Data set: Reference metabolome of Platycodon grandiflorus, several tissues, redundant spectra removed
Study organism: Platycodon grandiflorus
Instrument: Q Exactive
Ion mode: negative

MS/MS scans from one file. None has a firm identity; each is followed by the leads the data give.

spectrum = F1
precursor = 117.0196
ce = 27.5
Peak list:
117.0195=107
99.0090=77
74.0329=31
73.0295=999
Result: [M-H]- of C4H6O4, probably Succinic acid, O=C(O)CCC(=O)O. Estimated probability 0.73.
Peak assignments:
73.0295 C3H5O2- loss of CO2
99.0090 C4H3O3- loss of H2O
117.0195 C4H5O4- precursor
Ranked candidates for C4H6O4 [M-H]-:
Succinic acid, O=C(O)CCC(=O)O (73%)
other (27%)

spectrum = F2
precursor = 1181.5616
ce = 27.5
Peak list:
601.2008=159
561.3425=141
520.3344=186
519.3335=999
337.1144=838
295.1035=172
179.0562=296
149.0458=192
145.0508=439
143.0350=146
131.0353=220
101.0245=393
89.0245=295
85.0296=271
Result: Tentative composition C55H89O27-. Estimated probability 0.85.
Peak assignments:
85.0296 C4H5O2-
89.0245 C3H5O3-
101.0245 C4H5O3-
131.0353 C5H7O4-
143.0350 C6H7O4-
145.0508 C6H9O4-
149.0458 C5H9O5-
179.0562 C6H11O6-
295.1035 C11H19O9-
337.1144 C13H21O10-
519.3335 C30H47O7-

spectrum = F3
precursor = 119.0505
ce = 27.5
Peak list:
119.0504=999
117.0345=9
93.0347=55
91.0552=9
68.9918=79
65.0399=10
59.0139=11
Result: Likely formula C8H8O ([M-H]-, ion C8H7O-).

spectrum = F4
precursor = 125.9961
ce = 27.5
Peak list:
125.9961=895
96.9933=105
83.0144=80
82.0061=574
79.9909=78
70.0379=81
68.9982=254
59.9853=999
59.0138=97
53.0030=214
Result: Neutral losses: CO2 to 82.0061. Low-mass fragments fit 59.0138 C2H3O2-. No formula scored well. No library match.

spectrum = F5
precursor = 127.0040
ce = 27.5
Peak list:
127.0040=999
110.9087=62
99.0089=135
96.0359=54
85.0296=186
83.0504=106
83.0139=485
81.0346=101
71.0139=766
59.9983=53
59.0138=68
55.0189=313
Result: Likely formula C5H4O4 ([M-H]-, ion C5H3O4-). Estimated probability 0.89.
Peak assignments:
55.0189 C3H3O- loss of C2O3
71.0139 C3H3O2- loss of C2O2
83.0139 C4H3O2- loss of CO2
99.0089 C4H3O3- loss of CO
127.0040 C5H3O4- precursor
Ranked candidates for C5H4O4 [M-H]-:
1,3-dioxepine-4,7-dione, O=C1C=CC(=O)OCO1 (12%)
4,5-dioxopent-2-enoic acid, O=CC(=O)C=CC(=O)O (8%)
5-methylidene-1,3-dioxane-4,6-dione, C=C1C(=O)OCOC1=O (3%)
other (77%)

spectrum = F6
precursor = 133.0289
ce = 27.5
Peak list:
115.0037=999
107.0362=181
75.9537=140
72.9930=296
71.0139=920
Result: Low-mass fragments fit 71.0139 C3H3O2-. No formula scored well. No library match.

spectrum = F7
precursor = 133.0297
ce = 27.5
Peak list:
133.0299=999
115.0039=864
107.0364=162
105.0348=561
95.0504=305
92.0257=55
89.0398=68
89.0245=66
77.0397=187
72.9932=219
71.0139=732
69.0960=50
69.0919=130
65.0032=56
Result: Likely formula C8H6O2 ([M-H]-, ion C8H5O2-).

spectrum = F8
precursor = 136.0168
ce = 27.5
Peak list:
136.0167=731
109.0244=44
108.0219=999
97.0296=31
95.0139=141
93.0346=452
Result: Neutral losses: CO to 108.0219. Low-mass fragments fit 95.0139 C5H3O2-. No formula scored well. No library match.

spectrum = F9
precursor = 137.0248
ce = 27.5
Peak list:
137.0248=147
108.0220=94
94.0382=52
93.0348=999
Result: Neutral losses: CO2 to 93.0348. Low-mass fragments fit 93.0348 C6H5O-. Possible markers: 93.0348 (phenolate). Tentative formulas, best first: C7H5O3- (score 0.81, explains 79%). The first would be C7H6O3 as [M-H]-. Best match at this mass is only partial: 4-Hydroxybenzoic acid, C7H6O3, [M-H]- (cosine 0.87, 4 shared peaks).

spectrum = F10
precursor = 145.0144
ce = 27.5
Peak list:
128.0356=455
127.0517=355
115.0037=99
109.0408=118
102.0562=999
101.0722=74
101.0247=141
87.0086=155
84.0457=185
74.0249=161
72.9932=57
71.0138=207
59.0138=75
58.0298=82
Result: The ion is C5H5O5-. Much of the strong signal is not assigned to this ion.

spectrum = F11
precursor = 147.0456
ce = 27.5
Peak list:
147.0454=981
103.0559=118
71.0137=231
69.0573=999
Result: Tentative composition C9H7O2-.

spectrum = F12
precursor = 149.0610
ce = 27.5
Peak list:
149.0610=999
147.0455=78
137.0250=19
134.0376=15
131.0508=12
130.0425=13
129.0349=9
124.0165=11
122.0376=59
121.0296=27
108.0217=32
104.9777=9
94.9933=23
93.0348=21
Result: The ion is C9H9O2-. Likely class: Phenols. Estimated probability 1.00.
Peak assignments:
93.0348 C6H5O- loss of C3H4O
108.0217 C6H4O2-•
121.0296 C7H5O2- loss of C2H4
122.0376 C7H6O2-•
130.0425 C9H6O-•
131.0508 C9H7O- loss of H2O
134.0376 C8H6O2-•
149.0610 C9H9O2- precursor

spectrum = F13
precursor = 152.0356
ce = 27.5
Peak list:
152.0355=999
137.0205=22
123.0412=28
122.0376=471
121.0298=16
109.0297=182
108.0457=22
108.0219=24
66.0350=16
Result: The ion is C7H6NO3-.

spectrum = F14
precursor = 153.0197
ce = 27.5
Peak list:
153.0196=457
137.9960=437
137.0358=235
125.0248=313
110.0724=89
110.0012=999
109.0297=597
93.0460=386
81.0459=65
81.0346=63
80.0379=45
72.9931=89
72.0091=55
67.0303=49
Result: Likely formula C7H6O4 ([M-H]-, ion C7H5O4-). Estimated probability 0.90.
Peak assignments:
72.9931 C2HO3- loss of C5H4O
81.0346 C5H5O- loss of C2O3
109.0297 C6H5O2- loss of CO2
125.0248 C6H5O3- loss of CO
153.0196 C7H5O4- precursor

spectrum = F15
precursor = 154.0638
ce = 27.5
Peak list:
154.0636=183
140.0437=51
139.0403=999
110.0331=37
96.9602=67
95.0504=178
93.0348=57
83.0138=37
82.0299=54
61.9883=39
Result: Low-mass fragments fit 82.0299 C4H4NO-. Tentative formulas, best first: C4H13NO3P- (score 0.78, explains 70%). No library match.

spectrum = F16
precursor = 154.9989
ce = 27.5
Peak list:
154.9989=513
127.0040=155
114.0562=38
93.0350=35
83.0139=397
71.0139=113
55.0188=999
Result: Tentative composition C6H3O5-. The call may need more than this one scan. Estimated probability 0.71.
Peak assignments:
55.0188 C3H3O- loss of C3O4
71.0139 C3H3O2- loss of C3O3
83.0139 C4H3O2- loss of C2O3
127.0040 C5H3O4- loss of CO
154.9989 C6H3O5- precursor

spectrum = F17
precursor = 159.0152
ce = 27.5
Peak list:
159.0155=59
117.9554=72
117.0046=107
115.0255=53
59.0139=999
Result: Neutral losses: C2H2O to 117.0046. No formula scored well. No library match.

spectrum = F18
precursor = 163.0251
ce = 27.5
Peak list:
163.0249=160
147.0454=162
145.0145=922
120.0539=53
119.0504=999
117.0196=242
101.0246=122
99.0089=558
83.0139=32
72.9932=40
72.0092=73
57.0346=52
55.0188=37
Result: The ion is C5H7O6-. Estimated probability 1.00.
Peak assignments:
57.0346 C3H5O-
72.9932 C2HO3- loss of C3H6O3
99.0089 C4H3O3- loss of CH2O2 + H2O
101.0246 C4H5O3- loss of CH2O3
117.0196 C4H5O4- loss of CH2O2
145.0145 C5H5O5- loss of H2O
163.0249 C5H7O6- precursor

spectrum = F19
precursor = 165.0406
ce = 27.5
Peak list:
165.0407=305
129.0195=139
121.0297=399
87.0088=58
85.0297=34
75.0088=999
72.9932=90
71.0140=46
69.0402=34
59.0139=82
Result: [M-H]- of C5H10O6, probably Xylonic acid, O=C(O)C(O)C(O)C(O)CO. Likely class: Organooxygen compounds. Estimated probability 0.77.
Peak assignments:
59.0139 C2H3O2- acetate or sugar cross-ring ion
71.0140 C3H3O2- loss of C2H6O4
72.9932 C2HO3- loss of C3H8O3
75.0088 C2H3O3- loss of C3H6O3
87.0088 C3H3O3- loss of C2H6O3
129.0195 C5H5O4- loss of 2 H2O
165.0407 C5H9O6- precursor
Ranked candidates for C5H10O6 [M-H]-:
Xylonic acid, O=C(O)C(O)C(O)C(O)CO (77%)
other (23%)

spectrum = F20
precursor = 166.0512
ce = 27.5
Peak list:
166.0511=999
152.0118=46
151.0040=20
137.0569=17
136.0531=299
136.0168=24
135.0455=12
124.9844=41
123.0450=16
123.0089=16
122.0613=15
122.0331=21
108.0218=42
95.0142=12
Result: The ion is C8H8NO3-.

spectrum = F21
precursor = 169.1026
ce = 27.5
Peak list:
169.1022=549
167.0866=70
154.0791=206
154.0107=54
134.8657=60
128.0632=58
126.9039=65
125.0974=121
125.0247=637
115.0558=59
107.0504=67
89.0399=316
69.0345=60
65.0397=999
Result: Tentative composition C13H13-. Estimated probability 0.84.
Peak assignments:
65.0397 C5H5-
89.0399 C7H5- loss of C6H8
115.0558 C9H7- loss of C4H6
154.0791 C12H10-•
169.1022 C13H13- precursor

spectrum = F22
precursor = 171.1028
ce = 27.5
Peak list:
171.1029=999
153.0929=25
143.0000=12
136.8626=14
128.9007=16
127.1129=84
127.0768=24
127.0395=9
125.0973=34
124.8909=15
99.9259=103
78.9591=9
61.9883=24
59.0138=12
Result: The ion is C9H15O3-.

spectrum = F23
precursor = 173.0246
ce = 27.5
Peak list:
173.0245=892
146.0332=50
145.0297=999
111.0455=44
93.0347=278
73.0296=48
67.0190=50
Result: Neutral losses: CO to 145.0297. Low-mass fragments fit 93.0347 C6H5O-. Possible markers: 93.0347 (phenolate). No formula scored well. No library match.

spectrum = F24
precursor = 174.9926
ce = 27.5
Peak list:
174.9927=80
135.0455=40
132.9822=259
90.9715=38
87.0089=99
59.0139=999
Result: Neutral losses: C2H2O to 132.9822. Low-mass fragments fit 87.0089 C3H3O3-, 59.0139 C2H3O2-. No formula scored well. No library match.

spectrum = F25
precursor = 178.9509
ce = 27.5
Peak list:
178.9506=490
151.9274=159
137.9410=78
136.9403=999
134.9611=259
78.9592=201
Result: Reads as inorganic or metal-containing ion. Estimated probability 0.80.

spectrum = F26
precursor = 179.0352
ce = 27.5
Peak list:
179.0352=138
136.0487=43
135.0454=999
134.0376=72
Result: [M-H]- of C9H8O4, probably Caffeic acid, O=C(O)C=Cc1ccc(O)c(O)c1. Likely class: Cinnamic acids and derivatives. Estimated probability 0.87.
Peak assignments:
135.0454 C8H7O2- loss of CO2
179.0352 C9H7O4- precursor
Ranked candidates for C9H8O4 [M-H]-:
Caffeic acid, O=C(O)C=Cc1ccc(O)c(O)c1 (87%)
other (13%)

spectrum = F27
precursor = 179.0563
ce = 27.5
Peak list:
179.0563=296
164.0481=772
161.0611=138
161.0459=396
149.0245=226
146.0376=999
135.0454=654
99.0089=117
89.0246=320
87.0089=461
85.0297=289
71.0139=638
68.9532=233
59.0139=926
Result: Likely formula C6H12O6 ([M-H]-, ion C6H11O6-). Estimated probability 0.90.
Peak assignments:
59.0139 C2H3O2-
71.0139 C3H3O2-
85.0297 C4H5O2- loss of C2H6O4
87.0089 C3H3O3- loss of C3H8O3
89.0246 C3H5O3- loss of C3H6O3
99.0089 C4H3O3- loss of C2H8O3
161.0459 C6H9O5- loss of H2O
179.0563 C6H11O6- precursor

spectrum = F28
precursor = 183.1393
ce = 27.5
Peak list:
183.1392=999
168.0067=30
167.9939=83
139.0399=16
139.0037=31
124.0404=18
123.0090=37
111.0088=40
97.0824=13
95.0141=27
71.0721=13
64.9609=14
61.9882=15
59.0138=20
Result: Tentative composition C11H19O2-.

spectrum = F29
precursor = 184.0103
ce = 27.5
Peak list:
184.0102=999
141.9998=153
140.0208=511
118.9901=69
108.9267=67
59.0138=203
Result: Neutral losses: C2H2O to 141.9998, CO2 to 140.0208. Tentative formulas, best first: C4H10NO3S2- (score 0.26, explains 56%). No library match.
